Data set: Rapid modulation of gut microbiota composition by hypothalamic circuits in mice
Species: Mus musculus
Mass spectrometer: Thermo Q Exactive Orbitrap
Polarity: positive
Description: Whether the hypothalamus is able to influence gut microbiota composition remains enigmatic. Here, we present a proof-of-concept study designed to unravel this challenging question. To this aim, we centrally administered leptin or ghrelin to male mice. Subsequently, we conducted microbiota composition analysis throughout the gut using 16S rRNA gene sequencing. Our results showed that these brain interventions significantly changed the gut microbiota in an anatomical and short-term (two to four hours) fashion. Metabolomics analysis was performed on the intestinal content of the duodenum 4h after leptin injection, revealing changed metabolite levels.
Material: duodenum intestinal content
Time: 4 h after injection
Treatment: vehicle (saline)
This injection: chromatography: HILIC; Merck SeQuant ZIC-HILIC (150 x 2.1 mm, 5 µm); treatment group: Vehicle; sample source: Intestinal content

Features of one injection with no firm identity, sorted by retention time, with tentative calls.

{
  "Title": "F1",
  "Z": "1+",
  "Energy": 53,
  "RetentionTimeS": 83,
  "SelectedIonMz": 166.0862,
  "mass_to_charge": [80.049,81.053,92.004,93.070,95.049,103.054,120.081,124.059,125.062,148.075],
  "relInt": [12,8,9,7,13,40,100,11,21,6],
  "assignment": ["C5H6N+ (C4H6O2 lost)","","","C7H9+ (C2H3NO2 lost)","C6H7O+ (C3H5NO lost)","C8H7+ (CH5NO2 lost)","C8H10N+ (CH2O2 lost)","","","C9H10NO+ (H2O lost)"]
}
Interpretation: Likely Phenylalanine, NC(Cc1ccccc1)C(=O)O or a close isomer (C9H11NO2, [M+H]+). Likely class: Carboxylic acids and derivatives. Estimated probability 0.71.
Chance of each structure for C9H11NO2 [M+H]+: Phenylalanine, NC(Cc1ccccc1)C(=O)O 0.45; not listed 0.55

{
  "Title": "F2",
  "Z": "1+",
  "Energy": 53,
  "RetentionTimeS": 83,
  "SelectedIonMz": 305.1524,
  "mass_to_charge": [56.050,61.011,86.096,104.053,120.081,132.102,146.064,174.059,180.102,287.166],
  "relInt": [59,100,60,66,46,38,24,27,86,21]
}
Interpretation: Fragments with one fitting formula: 132.102 C6H14NO2+, 120.081 C8H10N+, 86.096 C5H12N+, 56.050 C3H6N+. Tentative formulas, best first: C13H25N2O4S+, score 0.40. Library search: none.

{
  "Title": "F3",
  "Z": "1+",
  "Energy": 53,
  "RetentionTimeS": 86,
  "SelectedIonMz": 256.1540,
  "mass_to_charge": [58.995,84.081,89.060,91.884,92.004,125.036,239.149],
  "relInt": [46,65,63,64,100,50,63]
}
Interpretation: Tentative composition C13H22NO4+. This ion alone may not settle the call. Much of the strong signal is not assigned to this ion. The spectrum may be mixed.

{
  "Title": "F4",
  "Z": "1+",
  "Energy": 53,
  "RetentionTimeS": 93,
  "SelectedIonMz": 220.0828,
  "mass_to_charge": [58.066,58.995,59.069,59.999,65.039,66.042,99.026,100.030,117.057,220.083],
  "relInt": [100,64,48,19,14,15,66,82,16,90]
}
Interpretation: C8H15N2O3S+; most likely C8H14N2O3S as [M+H]+. No structure assigned. Likely class: Carboxylic acids and derivatives. What was isolated is the M+1 isotope of that ion. Estimated probability 0.93.

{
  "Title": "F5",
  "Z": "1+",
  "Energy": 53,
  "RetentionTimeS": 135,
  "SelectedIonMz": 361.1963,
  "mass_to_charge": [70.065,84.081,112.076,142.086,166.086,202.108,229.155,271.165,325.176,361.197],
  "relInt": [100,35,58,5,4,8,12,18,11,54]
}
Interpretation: Neutral losses: 2 H2O to 325.176, C5H8O4 to 229.155. Tentative formulas, best first: C16H29N2O7+, score 0.86. The first would be C16H28N2O7 as [M+H]+. Under C16H29N2O7+: peaks explained: 325.176 C16H25N2O5+, 271.165 C13H23N2O4+, 229.155 C11H21N2O3+, 202.108 C9H16NO4+, 166.086 C9H12NO2+, 142.086 C7H12NO2+, 112.076 C6H10NO+, 84.081 C5H10N+, 70.065 C4H8N+. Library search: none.

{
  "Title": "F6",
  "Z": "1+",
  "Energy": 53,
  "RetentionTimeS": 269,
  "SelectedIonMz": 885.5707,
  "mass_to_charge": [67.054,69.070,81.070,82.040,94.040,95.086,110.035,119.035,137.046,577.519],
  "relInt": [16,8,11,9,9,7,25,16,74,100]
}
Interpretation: Fragments with one fitting formula: 137.046 C5H5N4O+, 119.035 C5H3N4+, 110.035 C4H4N3O+, 95.086 C7H11+, 94.040 C4H4N3+, 82.040 C3H4N3+, 81.070 C6H9+, 69.070 C5H9+, 67.054 C5H7+. No confident formula. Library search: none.

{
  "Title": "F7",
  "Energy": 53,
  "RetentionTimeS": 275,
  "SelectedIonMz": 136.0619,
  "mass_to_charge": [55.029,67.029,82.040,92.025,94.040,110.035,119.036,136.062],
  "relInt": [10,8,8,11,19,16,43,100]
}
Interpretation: Neutral losses: NH3 to 119.036. Fragments with one fitting formula: 119.036 C5H3N4+, 94.040 C4H4N3+, 92.025 C4H2N3+, 82.040 C3H4N3+, 67.029 C3H3N2+, 55.029 C2H3N2+. No confident formula. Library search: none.

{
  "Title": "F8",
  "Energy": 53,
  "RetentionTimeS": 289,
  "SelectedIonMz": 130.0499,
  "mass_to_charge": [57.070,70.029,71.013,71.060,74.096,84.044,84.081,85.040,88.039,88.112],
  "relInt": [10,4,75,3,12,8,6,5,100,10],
  "assignment": ["","C3H4NO+ (C2H4O2 lost)","C3H3O2+ (C2H5NO lost)","","","C4H6NO+ (CH2O2 lost)","","","C3H6NO2+ (C2H2O lost)",""]
}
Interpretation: C5H8NO3+; most likely C5H7NO3 as [M+H]+. No structure assigned. Estimated probability 0.88. The spectrum may be mixed.

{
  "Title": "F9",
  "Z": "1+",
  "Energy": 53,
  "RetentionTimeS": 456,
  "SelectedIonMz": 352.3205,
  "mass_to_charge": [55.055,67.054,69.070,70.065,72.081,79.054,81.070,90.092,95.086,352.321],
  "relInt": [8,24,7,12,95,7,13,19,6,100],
  "assignment": ["C4H7+","C5H7+","C5H9+","C4H8N+","C4H10N+","C6H7+","C6H9+","C4H12NO+","C7H11+","precursor"]
}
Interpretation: [M+H]+ of C22H41NO2; a weak lead is 2-(dimethylamino)ethyl (9Z,12Z)-octadeca-9,12-dienoate, CCCCCC=CCC=CCCCCCCCC(=O)OCCN(C)C or something close to it. Likely class: Fatty Acyls. Estimated probability 0.55.
Chance of each structure for C22H41NO2 [M+H]+: 2-(dimethylamino)ethyl (9Z,12Z)-octadeca-9,12-dienoate, CCCCCC=CCC=CCCCCCCCC(=O)OCCN(C)C 0.55; N-(1-hydroxybutan-2-yl)octadeca-9,12-dienamide, CCCCCC=CCC=CCCCCCCCC(=O)NC(CC)CO 0.05; not listed 0.40

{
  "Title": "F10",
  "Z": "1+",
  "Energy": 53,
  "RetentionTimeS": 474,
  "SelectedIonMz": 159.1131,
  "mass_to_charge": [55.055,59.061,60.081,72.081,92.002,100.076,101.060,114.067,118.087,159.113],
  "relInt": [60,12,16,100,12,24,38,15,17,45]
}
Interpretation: Fragments with one fitting formula: 118.087 C5H12NO2+, 114.067 C4H8N3O+, 101.060 C5H9O2+, 100.076 C5H10NO+, 72.081 C4H10N+, 60.081 C3H10N+, 59.061 C2H7N2+, 55.055 C4H7+. No confident formula. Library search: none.

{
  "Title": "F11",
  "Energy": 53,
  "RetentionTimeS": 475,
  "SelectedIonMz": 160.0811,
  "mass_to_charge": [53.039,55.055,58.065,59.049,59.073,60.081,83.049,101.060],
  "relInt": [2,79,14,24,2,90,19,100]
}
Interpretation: Fragments with one fitting formula: 83.049 C5H7O+, 60.081 C3H10N+, 59.049 C3H7O+, 58.065 C3H8N+, 55.055 C4H7+. No confident formula. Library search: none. The spectrum may be mixed.

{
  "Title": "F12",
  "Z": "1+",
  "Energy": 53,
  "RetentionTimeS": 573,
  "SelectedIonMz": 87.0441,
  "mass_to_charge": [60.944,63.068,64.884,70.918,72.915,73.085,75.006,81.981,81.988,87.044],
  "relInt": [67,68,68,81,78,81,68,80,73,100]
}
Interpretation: Tentative composition C4H7O2+. This ion alone may not settle the call. Much of the strong signal is not assigned to this ion.

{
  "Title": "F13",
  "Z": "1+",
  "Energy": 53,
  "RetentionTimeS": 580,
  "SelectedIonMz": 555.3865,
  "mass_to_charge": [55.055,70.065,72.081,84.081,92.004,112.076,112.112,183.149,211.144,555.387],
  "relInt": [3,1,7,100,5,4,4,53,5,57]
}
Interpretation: Fragments with one fitting formula: 84.081 C5H10N+, 72.081 C4H10N+. No confident formula. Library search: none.

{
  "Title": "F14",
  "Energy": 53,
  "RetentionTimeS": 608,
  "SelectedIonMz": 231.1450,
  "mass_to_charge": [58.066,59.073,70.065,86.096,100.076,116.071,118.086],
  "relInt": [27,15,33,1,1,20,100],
  "assignment": ["C3H8N+ (C6H11N3O3 lost)","","C4H8N+ (C5H11N3O3 lost)","","","C5H10NO2+ (C4H9N3O lost)","C5H12NO2+ (C4H7N3O lost)"]
}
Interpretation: C9H19N4O3+; most likely C9H19N4O3 as [M]+. No structure assigned. Likely class: Carboxylic acids and derivatives. Estimated probability 0.73.
Chance of each structure for C9H19N4O3 [M]+: C[N+](C)(C)CC(=O)OCCOCCN=[N+]=[N-] (in silico) 0.16; not listed 0.84

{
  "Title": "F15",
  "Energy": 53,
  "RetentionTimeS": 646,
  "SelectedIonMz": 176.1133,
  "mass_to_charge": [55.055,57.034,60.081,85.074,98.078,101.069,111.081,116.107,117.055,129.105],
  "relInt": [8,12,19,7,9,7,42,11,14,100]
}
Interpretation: No confident formula. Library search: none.

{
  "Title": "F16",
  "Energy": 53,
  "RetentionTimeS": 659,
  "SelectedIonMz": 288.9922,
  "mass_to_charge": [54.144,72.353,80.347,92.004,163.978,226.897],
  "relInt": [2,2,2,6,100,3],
  "assignment": ["","","","","C2H7KNO3S+ (C2H7NO3S lost)",""]
}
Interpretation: The ion is C4H14KN2O6S2+. This ion alone may not settle the call. Estimated probability 0.92.

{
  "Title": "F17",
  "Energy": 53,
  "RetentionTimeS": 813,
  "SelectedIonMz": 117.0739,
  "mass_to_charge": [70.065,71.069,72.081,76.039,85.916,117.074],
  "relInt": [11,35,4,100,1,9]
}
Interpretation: C5H10NO2+; most likely C5H9NO2 as [M+H]+. No structure assigned. Likely class: Carboxylic acids and derivatives. What was isolated is the M+1 isotope of that ion. Estimated probability 0.71.

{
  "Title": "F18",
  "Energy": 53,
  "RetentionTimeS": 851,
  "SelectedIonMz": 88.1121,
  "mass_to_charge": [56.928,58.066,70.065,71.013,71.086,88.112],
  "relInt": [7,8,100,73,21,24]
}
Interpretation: The ion is C5H14N+. The spectrum may be mixed.

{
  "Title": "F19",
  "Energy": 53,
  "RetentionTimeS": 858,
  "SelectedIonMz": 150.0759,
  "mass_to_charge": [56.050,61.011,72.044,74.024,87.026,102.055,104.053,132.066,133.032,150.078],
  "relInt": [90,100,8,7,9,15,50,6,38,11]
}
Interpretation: C5H12NO4+; most likely C5H11NO4 as [M+H]+. No structure assigned. Much of the strong signal is not assigned to this ion. The spectrum may be mixed.

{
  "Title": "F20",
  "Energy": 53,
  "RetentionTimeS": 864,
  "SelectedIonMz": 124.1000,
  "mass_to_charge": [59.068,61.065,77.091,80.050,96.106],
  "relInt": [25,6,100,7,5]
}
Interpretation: Fragments with one fitting formula: 80.050 C5H6N+. No confident formula. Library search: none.

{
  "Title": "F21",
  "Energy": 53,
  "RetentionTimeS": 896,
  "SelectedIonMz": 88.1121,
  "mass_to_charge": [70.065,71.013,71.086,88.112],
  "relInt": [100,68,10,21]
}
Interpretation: The ion is C5H14N+. The spectrum may be mixed.

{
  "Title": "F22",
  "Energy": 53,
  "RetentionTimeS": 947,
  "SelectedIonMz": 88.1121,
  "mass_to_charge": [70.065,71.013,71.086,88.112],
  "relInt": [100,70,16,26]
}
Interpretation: The ion is C5H14N+. The spectrum may be mixed.

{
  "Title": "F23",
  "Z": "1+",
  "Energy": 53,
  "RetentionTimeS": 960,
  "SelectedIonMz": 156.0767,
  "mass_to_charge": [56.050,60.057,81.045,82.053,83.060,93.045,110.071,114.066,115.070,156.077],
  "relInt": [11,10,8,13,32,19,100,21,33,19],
  "assignment": ["C3H6N+ (C3H4N2O2 lost)","","C4H5N2+ (C2H5NO2 lost)","","C4H7N2+ (C2H3NO2 lost)","C5H5N2+ (CH5NO2 lost)","C5H8N3+ (CH2O2 lost)","C4H8N3O+ (C2H2O lost)","","precursor"]
}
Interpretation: Likely histidine, NC(Cc1c[nH]cn1)C(=O)O or a close isomer (C6H9N3O2, [M+H]+). Likely class: Carboxylic acids and derivatives. Estimated probability 0.70.
Chance of each structure for C6H9N3O2 [M+H]+: histidine, NC(Cc1c[nH]cn1)C(=O)O 0.32; [1-amino-2-(1H-imidazol-5-yl)ethyl] formate, NC(Cc1cnc[nH]1)OC=O 0.05; not listed 0.63

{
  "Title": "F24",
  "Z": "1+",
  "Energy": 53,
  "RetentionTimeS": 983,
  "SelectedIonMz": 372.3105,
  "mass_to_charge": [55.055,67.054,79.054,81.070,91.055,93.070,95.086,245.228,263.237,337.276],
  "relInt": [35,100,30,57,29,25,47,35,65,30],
  "assignment": ["C4H7+","C5H7+","C6H7+","C6H9+","C7H7+","C7H9+","C7H11+","C18H29+ (C3H13NO4 lost)","C18H31O+ (C3H11NO3 lost)",""]
}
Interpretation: A weak lead: MG 18:2, C21H38O4, [M+NH4]+. Estimated probability 0.51.

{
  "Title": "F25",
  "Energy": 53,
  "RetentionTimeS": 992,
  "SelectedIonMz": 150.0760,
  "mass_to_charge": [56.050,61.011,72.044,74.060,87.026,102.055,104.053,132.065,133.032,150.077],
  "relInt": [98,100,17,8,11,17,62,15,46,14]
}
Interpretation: C5H12NO4+; most likely C5H11NO4 as [M+H]+. No structure assigned. Much of the strong signal is not assigned to this ion. The spectrum may be mixed.

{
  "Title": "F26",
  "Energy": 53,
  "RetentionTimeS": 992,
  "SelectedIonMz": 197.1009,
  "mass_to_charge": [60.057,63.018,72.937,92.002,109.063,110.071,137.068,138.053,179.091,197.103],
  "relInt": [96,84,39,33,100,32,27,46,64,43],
  "assignment": ["","","","","","C5H8N3+ (CH6NNaO2 lost)","C5H10N2NaO+ (CH4N2O lost)","C5H9NNaO2+ (CH5N3 lost)","C6H12N4NaO+ (H2O lost)","precursor"]
}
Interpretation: The ion is C6H14N4NaO2+. A better scan would help confirm this. Estimated probability 0.97.
Chance of each structure for C6H14N4O2 [M+Na]+: Arginine, NC(N)=NCCCC(N)C(=O)O 0.29; not listed 0.71

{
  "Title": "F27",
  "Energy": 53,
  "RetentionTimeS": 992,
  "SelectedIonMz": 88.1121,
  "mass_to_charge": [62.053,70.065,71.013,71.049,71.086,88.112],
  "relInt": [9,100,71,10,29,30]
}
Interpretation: The ion is C5H14N+. The spectrum may be mixed.

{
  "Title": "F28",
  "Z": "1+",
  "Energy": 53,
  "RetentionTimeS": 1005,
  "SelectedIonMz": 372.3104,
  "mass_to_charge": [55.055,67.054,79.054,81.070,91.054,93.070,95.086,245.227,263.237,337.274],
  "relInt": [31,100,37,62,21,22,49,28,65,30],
  "assignment": ["C4H7+","C5H7+","C6H7+","C6H9+","C7H7+","C7H9+","C7H11+","C18H29+ (C3H13NO4 lost)","C18H31O+ (C3H11NO3 lost)","C21H37O3+ (H2O + NH3 lost)"]
}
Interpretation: A weak lead: MG 18:2, C21H38O4, [M+NH4]+. Estimated probability 0.51.

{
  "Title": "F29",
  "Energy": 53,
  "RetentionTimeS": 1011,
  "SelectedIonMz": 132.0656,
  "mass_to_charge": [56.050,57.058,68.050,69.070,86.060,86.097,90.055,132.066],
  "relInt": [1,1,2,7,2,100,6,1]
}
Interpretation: The ion is C5H10NO3+. Much of the strong signal is not assigned to this ion. The spectrum may be mixed.

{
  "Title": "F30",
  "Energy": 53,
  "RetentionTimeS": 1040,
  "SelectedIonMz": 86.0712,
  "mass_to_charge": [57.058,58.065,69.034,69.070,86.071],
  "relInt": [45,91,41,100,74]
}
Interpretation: C3H8N3+; most likely C3H7N3 as [M+H]+. No structure assigned. The spectrum may be mixed.

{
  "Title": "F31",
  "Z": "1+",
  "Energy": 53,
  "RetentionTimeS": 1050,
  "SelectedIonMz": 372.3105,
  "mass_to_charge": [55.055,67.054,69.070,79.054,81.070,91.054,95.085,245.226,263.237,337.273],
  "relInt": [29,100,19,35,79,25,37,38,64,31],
  "assignment": ["C4H7+","C5H7+","C5H9+","C6H7+","C6H9+","C7H7+","C7H11+","C18H29+ (C3H13NO4 lost)","C18H31O+ (C3H11NO3 lost)",""]
}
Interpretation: A weak lead: MG 18:2, C21H38O4, [M+NH4]+. Estimated probability 0.51.

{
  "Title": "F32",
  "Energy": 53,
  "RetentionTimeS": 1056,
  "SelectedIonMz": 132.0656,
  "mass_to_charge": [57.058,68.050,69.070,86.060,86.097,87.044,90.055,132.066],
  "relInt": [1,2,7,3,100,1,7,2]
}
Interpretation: The ion is C5H10NO3+. Much of the strong signal is not assigned to this ion. The spectrum may be mixed.

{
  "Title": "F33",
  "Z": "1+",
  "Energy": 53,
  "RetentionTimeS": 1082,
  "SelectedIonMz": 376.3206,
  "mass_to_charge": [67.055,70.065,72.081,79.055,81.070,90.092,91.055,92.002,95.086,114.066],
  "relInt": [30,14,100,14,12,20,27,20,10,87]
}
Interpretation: Fragments with one fitting formula: 114.066 C4H8N3O+, 95.086 C7H11+, 91.055 C7H7+, 90.092 C4H12NO+, 81.070 C6H9+, 79.055 C6H7+, 72.081 C4H10N+, 70.065 C4H8N+, 67.055 C5H7+. No confident formula. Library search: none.

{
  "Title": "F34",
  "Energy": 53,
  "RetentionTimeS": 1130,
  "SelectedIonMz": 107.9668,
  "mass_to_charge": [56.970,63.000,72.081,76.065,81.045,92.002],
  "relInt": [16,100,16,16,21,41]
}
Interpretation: No confident formula. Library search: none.
